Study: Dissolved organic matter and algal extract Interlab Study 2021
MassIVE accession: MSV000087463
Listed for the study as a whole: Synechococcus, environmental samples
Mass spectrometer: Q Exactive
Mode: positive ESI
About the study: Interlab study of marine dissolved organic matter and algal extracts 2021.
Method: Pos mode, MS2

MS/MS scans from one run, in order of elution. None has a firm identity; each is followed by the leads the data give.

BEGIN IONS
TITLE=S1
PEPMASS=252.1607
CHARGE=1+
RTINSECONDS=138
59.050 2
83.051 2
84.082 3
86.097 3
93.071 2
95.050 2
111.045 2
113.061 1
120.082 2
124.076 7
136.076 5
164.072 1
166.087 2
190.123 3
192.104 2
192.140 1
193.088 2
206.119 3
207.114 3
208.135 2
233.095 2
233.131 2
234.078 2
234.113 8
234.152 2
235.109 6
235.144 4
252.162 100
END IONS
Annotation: C14H22NO3+; most likely C14H21NO3 as [M+H]+. No structure assigned. Estimated probability 0.75.
Annotated peaks: 59.050 C3H7O+; 83.051 C5H7O+; 84.082 C5H10N+; 86.097 C5H12N+; 93.071 C7H9+; 95.050 C6H7O+; 111.045 C6H7O2+; 113.061 C6H9O2+; 120.082 C8H10N+; 124.076 C7H10NO+; 136.076 C8H10NO+; 164.072 C9H10NO2+; 166.087 C9H12NO2+; 190.123 C12H16NO+; 192.104 C11H14NO2+; 192.140 C12H18NO+; 193.088 C11H13O3+; 206.119 C12H16NO2+; 208.135 C12H18NO2+; 252.162 precursor

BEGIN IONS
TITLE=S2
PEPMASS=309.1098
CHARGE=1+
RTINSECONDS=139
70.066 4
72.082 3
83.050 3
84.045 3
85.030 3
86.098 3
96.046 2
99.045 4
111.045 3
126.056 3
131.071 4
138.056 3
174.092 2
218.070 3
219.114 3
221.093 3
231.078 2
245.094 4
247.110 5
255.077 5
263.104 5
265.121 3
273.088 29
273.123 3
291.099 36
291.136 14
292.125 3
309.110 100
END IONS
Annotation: C14H17N2O6+; most likely C14H16N2O6 as [M+H]+. No structure assigned. Estimated probability 0.78.
Annotated peaks: 70.066 C4H8N+; 72.082 C4H10N+; 83.050 C5H7O+; 84.045 C4H6NO+; 85.030 C4H5O2+; 86.098 C5H12N+; 96.046 C5H6NO+; 99.045 C5H7O2+; 111.045 C6H7O2+; 126.056 C6H8NO2+; 131.071 C6H11O3+; 138.056 C7H8NO2+; 174.092 C11H12NO+; 219.114 C12H15N2O2+; 221.093 C11H13N2O3+; 231.078 C12H11N2O3+; 245.094 C13H13N2O3+; 247.110 C13H15N2O3+; 255.077 C14H11N2O3+; 263.104 C13H15N2O4+; 265.121 C13H17N2O4+; 273.088 C14H13N2O4+; 291.099 C14H15N2O5+; 309.110 precursor

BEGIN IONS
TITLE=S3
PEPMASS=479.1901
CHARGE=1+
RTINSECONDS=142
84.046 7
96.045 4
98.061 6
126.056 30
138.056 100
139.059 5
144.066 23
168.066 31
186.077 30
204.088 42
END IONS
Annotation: [M+H-H2O]+ of C19H32N2O13; probably (NAG)(NAM)-None, CC(=O)NC1C(OC2C(CO)OC(O)C(NC(C)=O)C2OC(C)C(=O)O)OC(CO)C(O)C1O or a near isomer. Estimated probability 0.82.
Possible structures (probability): (NAG)(NAM)-None, CC(=O)NC1C(OC2C(CO)OC(O)C(NC(C)=O)C2OC(C)C(=O)O)OC(CO)C(O)C1O as [M+H-H2O]+ 0.48; (NAG)(anNAM)-None, CC(=O)NC1C(OC2C3COC(O3)C(NC(C)=O)C2OC(C)C(=O)O)OC(CO)C(O)C1O as [M+H]+ 0.07; beta-MurNAc-(1->4)-GlcpNAc, CC(=O)NC1C(O)OC(CO)C(OC2OC(CO)C(O)C(OC(C)C(=O)O)C2NC(C)=O)C1O as [M+H-H2O]+ 0.07; CC(=O)NC1C(OC(=O)C(C)OC2C(O)C(CO)OC(O)C2NC(C)=O)OC(CO)C(O)C1O as [M+H-H2O]+ 0.03; other 0.35
Annotated peaks: 84.046 C4H6NO+; 98.061 C5H8NO+; 126.056 C6H8NO2+; 138.056 C7H8NO2+; 144.066 C6H10NO3+; 168.066 C8H10NO3+; 186.077 C8H12NO4+; 204.088 C8H14NO5+

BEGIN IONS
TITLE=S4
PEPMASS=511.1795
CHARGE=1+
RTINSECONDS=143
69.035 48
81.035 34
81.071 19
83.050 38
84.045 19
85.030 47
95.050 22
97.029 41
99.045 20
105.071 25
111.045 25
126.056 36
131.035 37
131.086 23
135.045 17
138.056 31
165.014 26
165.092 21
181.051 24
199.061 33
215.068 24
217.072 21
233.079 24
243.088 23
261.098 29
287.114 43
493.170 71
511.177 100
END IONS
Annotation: Losses from the precursor: H2O to 493.170. Formula candidates: C19H31N2O14+ (score 0.80, explains 96%). Under C19H31N2O14+: fragment formulas: 493.170 C19H29N2O13+, 287.114 C13H19O7+, 261.098 C11H17O7+, 243.088 C11H15O6+, 233.079 C8H13N2O6+, 217.072 C9H13O6+, 215.068 C8H11N2O5+, 199.061 C9H11O5+, 181.051 C9H9O4+, 165.092 C10H13O2+, 165.014 C3H5N2O6+, 138.056 C7H8NO2+, 135.045 C8H7O2+, 131.086 C10H11+, 131.035 C5H7O4+, 126.056 C6H8NO2+, 111.045 C6H7O2+, 105.071 C8H9+, 99.045 C5H7O2+, 97.029 C5H5O2+, 95.050 C6H7O+, 85.030 C4H5O2+, 84.045 C4H6NO+, 83.050 C5H7O+, 81.071 C6H9+, 81.035 C5H5O+, 69.035 C4H5O+. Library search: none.

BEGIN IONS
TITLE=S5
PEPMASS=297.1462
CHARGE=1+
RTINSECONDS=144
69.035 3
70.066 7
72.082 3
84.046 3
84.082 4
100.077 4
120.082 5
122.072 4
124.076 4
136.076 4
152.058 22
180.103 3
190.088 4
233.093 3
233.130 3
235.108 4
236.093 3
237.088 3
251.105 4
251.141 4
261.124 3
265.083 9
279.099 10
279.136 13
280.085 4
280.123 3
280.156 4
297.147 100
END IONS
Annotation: Tentative composition C14H21N2O5+. Estimated probability 0.56.
Annotated peaks: 69.035 C4H5O+; 70.066 C4H8N+; 72.082 C4H10N+; 84.046 C4H6NO+; 84.082 C5H10N+; 100.077 C5H10NO+; 120.082 C8H10N+; 124.076 C7H10NO+; 136.076 C8H10NO+; 180.103 C10H14NO2+; 190.088 C11H12NO2+; 233.093 C12H13N2O3+; 233.130 C13H17N2O2+; 235.108 C12H15N2O3+; 236.093 C12H14NO4+; 237.088 C11H13N2O4+; 251.105 C12H15N2O4+; 251.141 C13H19N2O3+; 261.124 C14H17N2O3+; 279.136 C14H19N2O4+; 297.147 precursor

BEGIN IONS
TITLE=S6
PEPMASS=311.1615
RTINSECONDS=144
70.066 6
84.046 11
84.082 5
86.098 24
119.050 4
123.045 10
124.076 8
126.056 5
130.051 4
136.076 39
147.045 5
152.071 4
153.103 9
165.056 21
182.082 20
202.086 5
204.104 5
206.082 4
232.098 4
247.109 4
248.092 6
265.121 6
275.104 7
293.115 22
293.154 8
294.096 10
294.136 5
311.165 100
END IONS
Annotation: Losses from the precursor: NH3 to 294.136, C2H6O to 265.121. By mass alone: 153.103 C8H13N2O+, 130.051 C5H8NO3+, 126.056 C6H8NO2+, 123.045 C7H7O2+, 86.098 C5H12N+, 84.082 C5H10N+, 84.046 C4H6NO+, 70.066 C4H8N+. Often a marker: 86.098 (leucine or isoleucine immonium), 84.046 (glutamate or glutamine fragment); isomers are possible. No confident formula. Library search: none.

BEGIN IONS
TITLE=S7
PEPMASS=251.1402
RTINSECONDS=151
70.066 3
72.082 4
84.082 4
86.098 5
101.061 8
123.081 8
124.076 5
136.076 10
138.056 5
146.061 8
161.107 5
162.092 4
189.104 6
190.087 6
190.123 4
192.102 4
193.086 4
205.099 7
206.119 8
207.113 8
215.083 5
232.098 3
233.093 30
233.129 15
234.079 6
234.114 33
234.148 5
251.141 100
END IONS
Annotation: C13H19N2O3+; most likely C13H18N2O3 as [M+H]+. No structure assigned. Estimated probability 0.81.
Annotated peaks: 70.066 C4H8N+; 72.082 C4H10N+; 84.082 C5H10N+; 86.098 C5H12N+; 101.061 C5H9O2+; 124.076 C7H10NO+; 136.076 C8H10NO+; 138.056 C7H8NO2+; 146.061 C9H8NO+; 162.092 C10H12NO+; 189.104 C11H13N2O+; 190.087 C11H12NO2+; 190.123 C12H16NO+; 192.102 C11H14NO2+; 205.099 C11H13N2O2+; 206.119 C12H16NO2+; 207.113 C11H15N2O2+; 233.129 C13H17N2O2+; 234.114 C13H16NO3+; 251.141 precursor

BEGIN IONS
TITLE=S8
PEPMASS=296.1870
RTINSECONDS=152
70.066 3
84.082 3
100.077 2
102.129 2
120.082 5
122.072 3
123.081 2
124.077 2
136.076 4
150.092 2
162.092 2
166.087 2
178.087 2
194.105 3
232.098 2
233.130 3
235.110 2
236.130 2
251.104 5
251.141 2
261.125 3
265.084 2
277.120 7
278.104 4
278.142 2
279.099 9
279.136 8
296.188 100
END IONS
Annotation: By mass alone: 124.077 C7H10NO+, 122.072 C6H8N3+, 120.082 C8H10N+, 102.129 C6H16N+, 100.077 C5H10NO+, 84.082 C5H10N+, 70.066 C4H8N+. Often a marker: 120.082 (phenylalanine immonium), 84.082 (lysine or pipecolate immonium), 70.066 (proline immonium); isomers are possible. No confident formula. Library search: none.

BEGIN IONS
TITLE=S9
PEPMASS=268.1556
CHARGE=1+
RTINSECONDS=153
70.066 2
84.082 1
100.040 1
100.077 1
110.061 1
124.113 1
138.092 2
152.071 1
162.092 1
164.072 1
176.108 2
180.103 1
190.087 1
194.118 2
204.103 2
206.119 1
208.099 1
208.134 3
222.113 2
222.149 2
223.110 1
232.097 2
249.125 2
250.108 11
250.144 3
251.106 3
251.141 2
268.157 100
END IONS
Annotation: Tentative composition C14H22NO4+. This scan alone may not settle the call. Estimated probability 0.74.
Annotated peaks: 70.066 C4H8N+; 84.082 C5H10N+; 100.040 C4H6NO2+; 100.077 C5H10NO+; 110.061 C6H8NO+; 124.113 C8H14N+; 138.092 C8H12NO+; 152.071 C8H10NO2+; 162.092 C10H12NO+; 164.072 C9H10NO2+; 176.108 C11H14NO+; 180.103 C10H14NO2+; 190.087 C11H12NO2+; 194.118 C11H16NO2+; 204.103 C12H14NO2+; 206.119 C12H16NO2+; 208.099 C11H14NO3+; 208.134 C12H18NO2+; 222.113 C12H16NO3+; 222.149 C13H20NO2+; 250.144 C14H20NO3+; 268.157 precursor

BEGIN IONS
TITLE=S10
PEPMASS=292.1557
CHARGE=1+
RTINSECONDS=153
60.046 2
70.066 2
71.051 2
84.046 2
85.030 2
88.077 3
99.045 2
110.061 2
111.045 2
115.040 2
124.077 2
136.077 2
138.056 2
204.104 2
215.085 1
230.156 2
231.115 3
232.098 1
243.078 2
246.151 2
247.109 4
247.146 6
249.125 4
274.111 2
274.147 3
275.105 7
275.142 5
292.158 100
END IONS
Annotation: Tentative composition C16H22NO4+. This scan alone may not settle the call.

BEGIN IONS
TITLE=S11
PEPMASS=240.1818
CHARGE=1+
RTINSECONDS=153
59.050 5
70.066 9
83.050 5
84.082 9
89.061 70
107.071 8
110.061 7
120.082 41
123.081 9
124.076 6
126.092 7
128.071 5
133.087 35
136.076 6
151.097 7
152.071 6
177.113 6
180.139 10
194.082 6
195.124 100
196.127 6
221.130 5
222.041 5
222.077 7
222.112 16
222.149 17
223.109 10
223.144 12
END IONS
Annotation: The ion is C10H26NO5+. Likely class: Organooxygen compounds. This scan alone may not settle the call. Estimated probability 0.93.
Annotated peaks: 59.050 C3H7O+; 83.050 C5H7O+; 89.061 C4H9O2+; 107.071 C4H11O3+; 151.097 C6H15O4+; 177.113 C8H17O4+; 195.124 C8H19O5+

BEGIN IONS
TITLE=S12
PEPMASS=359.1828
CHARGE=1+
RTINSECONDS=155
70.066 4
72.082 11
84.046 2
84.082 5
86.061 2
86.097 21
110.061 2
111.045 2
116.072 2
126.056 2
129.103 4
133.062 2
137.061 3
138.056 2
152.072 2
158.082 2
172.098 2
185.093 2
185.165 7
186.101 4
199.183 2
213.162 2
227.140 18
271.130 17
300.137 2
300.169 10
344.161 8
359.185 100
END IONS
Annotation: C16H27N2O7+; most likely C16H26N2O7 as [M+H]+. No structure assigned. Estimated probability 0.84.
Annotated peaks: 70.066 C4H8N+; 72.082 C4H10N+; 84.046 C4H6NO+; 84.082 C5H10N+; 86.061 C4H8NO+; 86.097 C5H12N+; 110.061 C6H8NO+; 111.045 C6H7O2+; 116.072 C5H10NO2+; 126.056 C6H8NO2+; 129.103 C6H13N2O+; 133.062 C4H9N2O3+; 137.061 C8H9O2+; 138.056 C7H8NO2+; 152.072 C8H10NO2+; 158.082 C7H12NO3+; 172.098 C8H14NO3+; 185.093 C8H13N2O3+; 185.165 C10H21N2O+; 199.183 C11H23N2O+; 227.140 C11H19N2O3+; 271.130 C12H19N2O5+; 300.169 C14H24N2O5+•; 344.161 C15H24N2O7+•; 359.185 precursor

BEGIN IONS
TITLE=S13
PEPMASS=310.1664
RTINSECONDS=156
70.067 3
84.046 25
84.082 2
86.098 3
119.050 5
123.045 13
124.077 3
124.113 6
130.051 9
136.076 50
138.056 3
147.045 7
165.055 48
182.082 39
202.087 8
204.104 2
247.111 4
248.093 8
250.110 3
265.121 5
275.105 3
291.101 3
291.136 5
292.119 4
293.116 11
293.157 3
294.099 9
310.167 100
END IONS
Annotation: Tentative composition C16H24NO5+. Estimated probability 0.88.
Annotated peaks: 70.067 C4H8N+; 84.046 C4H6NO+; 84.082 C5H10N+; 86.098 C5H12N+; 119.050 C8H7O+; 123.045 C7H7O2+; 124.077 C7H10NO+; 124.113 C8H14N+; 130.051 C5H8NO3+; 136.076 C8H10NO+; 138.056 C7H8NO2+; 147.045 C9H7O2+; 165.055 C9H9O3+; 182.082 C9H12NO3+; 204.104 C12H14NO2+; 248.093 C13H14NO4+; 250.110 C13H16NO4+; 310.167 precursor

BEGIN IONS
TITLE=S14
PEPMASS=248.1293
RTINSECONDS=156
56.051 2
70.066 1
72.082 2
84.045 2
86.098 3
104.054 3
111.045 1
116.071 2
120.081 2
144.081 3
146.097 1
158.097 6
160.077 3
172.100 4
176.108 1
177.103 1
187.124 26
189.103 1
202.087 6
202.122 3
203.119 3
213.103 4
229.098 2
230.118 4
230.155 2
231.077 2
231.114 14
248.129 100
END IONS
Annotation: Tentative composition C14H18NO3+.

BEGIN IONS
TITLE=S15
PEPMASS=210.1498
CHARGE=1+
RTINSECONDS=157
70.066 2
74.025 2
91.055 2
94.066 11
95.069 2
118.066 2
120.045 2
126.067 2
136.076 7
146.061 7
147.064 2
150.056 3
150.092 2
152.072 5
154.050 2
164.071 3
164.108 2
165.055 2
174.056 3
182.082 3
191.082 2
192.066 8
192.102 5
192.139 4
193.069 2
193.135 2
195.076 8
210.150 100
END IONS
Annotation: C12H20NO2+; most likely C12H19NO2 as [M+H]+. No structure assigned.

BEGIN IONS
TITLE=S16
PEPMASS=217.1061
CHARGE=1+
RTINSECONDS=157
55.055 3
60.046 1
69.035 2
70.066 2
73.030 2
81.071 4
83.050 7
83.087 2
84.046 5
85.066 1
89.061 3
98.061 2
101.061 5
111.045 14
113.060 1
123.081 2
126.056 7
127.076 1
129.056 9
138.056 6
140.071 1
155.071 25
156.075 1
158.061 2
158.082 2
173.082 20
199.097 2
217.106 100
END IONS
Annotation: Tentative composition C9H14N4NaO+. This spectrum alone may not be enough to confirm it.

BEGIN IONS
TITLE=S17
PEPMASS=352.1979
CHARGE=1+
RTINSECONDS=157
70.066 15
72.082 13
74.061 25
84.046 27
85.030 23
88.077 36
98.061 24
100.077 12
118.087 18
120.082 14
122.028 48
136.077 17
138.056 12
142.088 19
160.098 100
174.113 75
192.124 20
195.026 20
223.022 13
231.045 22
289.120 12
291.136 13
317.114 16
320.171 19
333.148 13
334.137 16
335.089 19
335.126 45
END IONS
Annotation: C15H30NO8+; most likely C15H29NO8 as [M+H]+. No structure assigned. Estimated probability 0.89.
Annotated peaks: 70.066 C4H8N+; 72.082 C4H10N+; 74.061 C3H8NO+; 84.046 C4H6NO+; 85.030 C4H5O2+; 88.077 C4H10NO+; 98.061 C5H8NO+; 100.077 C5H10NO+; 118.087 C5H12NO2+; 120.082 C8H10N+; 136.077 C8H10NO+; 138.056 C7H8NO2+; 142.088 C7H12NO2+; 160.098 C7H14NO3+; 174.113 C8H16NO3+; 192.124 C8H18NO4+; 320.171 C14H26NO7+

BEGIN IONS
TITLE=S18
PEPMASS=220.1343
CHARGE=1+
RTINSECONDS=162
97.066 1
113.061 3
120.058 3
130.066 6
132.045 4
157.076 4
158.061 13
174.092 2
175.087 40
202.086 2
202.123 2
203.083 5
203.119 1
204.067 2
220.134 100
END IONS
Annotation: C13H18NO2+; most likely C13H17NO2 as [M+H]+. No structure assigned.

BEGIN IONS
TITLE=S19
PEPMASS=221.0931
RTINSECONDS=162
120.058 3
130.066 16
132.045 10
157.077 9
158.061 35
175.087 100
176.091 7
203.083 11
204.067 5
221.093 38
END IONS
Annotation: [M+H]+ of C11H12N2O3; best candidate, uncertain: Oxindolylalanine, NC(CC1C(=O)Nc2ccccc21)C(=O)O. Estimated probability 0.63.
Possible structures for C11H12N2O3 [M+H]+ (probability): Oxindolylalanine, NC(CC1C(=O)Nc2ccccc21)C(=O)O 0.63; O=C(O)C1CC2c3ccccc3NOC2N1 0.04; 2-(3-amino-2-oxo-3,4-dihydro-1H-quinolin-4-yl)acetic acid, NC1C(=O)Nc2ccccc2C1CC(=O)O 0.04; O=C(O)C1CC2(O)c3ccccc3NC2N1 0.03; other 0.26
Annotated peaks: 130.066 C9H8N+; 132.045 C8H6NO+; 157.077 C10H9N2+; 158.061 C10H8NO+; 175.087 C10H11N2O+; 203.083 C11H11N2O2+; 204.067 C11H10NO3+; 221.093 precursor
